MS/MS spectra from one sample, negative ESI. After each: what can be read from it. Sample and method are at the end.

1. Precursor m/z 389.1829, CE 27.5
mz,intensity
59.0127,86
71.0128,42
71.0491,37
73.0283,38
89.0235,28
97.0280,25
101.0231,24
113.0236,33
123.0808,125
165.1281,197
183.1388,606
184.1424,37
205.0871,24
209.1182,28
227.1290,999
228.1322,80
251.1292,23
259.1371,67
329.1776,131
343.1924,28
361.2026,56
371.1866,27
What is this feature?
Candidate ion formulas, none certain: C19H25N4O5-, score 0.23.

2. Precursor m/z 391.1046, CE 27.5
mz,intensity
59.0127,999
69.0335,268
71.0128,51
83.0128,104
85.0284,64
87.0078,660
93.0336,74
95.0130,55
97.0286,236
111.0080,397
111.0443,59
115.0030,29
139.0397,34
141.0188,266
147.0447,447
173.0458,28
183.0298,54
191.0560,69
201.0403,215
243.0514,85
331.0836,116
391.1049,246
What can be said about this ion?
Mass differences fit C2H4O2 to 331.0836. Candidate ion formulas, none certain: C20H15N4O5-, score 0.17.

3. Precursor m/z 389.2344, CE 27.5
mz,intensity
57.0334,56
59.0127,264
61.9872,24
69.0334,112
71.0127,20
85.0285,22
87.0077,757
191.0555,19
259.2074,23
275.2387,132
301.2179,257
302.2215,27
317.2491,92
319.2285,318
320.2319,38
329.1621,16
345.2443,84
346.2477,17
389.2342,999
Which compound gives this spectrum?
Best ion formula, uncertain: C23H33O5-.

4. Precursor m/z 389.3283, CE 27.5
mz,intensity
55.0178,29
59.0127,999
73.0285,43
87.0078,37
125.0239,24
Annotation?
Candidate ion formulas, none certain: C23H41N4O-, score 0.50. Top candidate: [M-H]- of C23H42N4O.

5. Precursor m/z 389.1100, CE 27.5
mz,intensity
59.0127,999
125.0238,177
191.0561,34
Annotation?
Candidate ion formulas, none certain: C17H17N4O7-, score 0.21.

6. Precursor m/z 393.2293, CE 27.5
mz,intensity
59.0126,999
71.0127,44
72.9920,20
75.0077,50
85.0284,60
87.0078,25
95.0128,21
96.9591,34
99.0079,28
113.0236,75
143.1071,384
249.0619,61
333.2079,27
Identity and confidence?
Candidate ion formulas, none certain: C23H29N4O2-, score 0.30.

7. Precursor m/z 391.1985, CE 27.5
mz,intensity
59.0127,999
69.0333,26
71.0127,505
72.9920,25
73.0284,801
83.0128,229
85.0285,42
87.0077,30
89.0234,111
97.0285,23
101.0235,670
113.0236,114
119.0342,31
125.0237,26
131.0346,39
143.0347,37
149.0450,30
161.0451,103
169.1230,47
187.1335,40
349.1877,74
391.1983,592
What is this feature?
Candidate ion formulas, none certain: C19H27N4O5-, score 0.37.

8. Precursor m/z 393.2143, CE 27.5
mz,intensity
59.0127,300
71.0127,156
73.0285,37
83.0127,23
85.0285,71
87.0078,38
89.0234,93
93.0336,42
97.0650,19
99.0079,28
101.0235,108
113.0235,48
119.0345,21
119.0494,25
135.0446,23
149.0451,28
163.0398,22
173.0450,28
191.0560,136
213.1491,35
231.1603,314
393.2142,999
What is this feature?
Candidate ion formulas, none certain: C19H29N4O5-, score 0.81. Top candidate: [M-H]- of C19H30N4O5. Assuming C19H29N4O5-: fragment formulas: 231.1603 C12H23O4-, 163.0398 C9H7O3-, 149.0451 C5H9O5-, 135.0446 C8H7O2-, 119.0345 C4H7O4-.

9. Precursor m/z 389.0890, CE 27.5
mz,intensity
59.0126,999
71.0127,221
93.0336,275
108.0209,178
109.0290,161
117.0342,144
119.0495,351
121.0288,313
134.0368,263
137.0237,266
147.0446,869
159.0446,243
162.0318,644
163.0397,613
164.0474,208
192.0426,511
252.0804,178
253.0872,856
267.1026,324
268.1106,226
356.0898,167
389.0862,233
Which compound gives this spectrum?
By mass alone: 108.0209 C4H2N3O-. Candidate ion formulas, none certain: C20H13N4O5-, score 0.40.

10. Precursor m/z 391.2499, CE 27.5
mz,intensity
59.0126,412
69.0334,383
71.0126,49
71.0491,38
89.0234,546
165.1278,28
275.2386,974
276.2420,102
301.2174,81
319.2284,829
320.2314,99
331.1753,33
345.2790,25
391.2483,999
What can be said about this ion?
Best ion formula, uncertain: C23H35O5-. Estimated probability 0.79.
Peak formulas, by exact mass: m/z 275.2386 C19H31O- (C4H4O4 lost); m/z 301.2174 C20H29O2- (C3H6O3 lost); m/z 319.2284 C20H31O3- (C3H4O2 lost); m/z 391.2483 precursor

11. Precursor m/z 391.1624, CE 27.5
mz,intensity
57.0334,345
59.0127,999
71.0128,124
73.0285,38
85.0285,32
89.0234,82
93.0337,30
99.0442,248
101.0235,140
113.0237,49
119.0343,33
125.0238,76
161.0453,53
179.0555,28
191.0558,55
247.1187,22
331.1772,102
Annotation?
Candidate ion formulas, none certain: C18H23N4O6-, score 0.44.

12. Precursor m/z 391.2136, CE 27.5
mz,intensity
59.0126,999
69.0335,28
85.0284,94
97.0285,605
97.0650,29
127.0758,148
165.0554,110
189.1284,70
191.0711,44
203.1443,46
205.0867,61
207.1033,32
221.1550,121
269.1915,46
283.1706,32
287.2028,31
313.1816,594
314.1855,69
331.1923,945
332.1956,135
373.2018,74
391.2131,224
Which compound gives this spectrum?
Composition C22H31O6-; not identified further. Estimated probability 0.97.
Peak formulas, by exact mass: m/z 127.0758 C7H11O2-; m/z 165.0554 C9H9O3-; m/z 189.1284 C13H17O-; m/z 191.0711 C11H11O3-; m/z 203.1443 C14H19O- (C8H12O5 lost); m/z 205.0867 C12H13O3- (C10H18O3 lost); m/z 221.1550 C14H21O2- (C8H10O4 lost); m/z 269.1915 C19H25O- (C3H6O5 lost); m/z 313.1816 C20H25O3- (C2H6O3 lost); m/z 331.1923 C20H27O4- (C2H4O2 lost); m/z 373.2018 C22H29O5- (H2O lost); m/z 391.2131 precursor

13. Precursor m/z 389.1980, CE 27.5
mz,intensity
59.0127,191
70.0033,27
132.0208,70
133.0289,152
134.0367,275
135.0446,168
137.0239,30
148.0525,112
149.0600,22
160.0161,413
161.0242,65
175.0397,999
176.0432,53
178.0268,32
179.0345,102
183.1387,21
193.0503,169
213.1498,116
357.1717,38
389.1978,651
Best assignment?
Unassigned.

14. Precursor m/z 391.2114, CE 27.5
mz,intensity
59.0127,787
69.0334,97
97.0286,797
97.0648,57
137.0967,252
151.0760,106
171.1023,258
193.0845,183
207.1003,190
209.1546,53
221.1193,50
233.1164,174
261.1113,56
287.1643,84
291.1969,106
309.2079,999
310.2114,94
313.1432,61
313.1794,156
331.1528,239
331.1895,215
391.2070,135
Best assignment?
Likely metal adduct ion. Estimated probability 0.54.

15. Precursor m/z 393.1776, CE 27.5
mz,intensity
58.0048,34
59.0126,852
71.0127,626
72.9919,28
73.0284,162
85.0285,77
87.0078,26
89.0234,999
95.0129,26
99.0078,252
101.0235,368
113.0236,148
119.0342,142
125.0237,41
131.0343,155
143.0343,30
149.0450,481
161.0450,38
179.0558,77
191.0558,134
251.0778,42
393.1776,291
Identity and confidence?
Candidate ion formulas, none certain: C18H25N4O6-, score 0.27.

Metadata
Source given for the study: Solidago canadensis
Mass spectrometer: Q Exactive
Dataset: Reference metabolome of Solidago canadensis, several tissues, redundant spectra removed
